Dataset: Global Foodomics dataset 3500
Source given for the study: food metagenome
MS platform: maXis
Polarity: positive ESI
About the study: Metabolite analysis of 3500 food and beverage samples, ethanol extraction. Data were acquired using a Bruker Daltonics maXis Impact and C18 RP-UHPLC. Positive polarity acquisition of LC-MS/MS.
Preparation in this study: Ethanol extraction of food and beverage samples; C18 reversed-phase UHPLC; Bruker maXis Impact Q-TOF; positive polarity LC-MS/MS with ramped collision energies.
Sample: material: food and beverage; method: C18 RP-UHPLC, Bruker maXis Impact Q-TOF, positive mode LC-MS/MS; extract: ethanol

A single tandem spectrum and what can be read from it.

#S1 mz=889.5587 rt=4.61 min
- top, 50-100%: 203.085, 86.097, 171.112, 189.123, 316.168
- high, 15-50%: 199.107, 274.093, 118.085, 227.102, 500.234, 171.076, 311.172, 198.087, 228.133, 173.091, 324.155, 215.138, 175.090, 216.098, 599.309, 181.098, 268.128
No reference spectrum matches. No formula scored well. By mass alone: 86.097 C5H12N+.
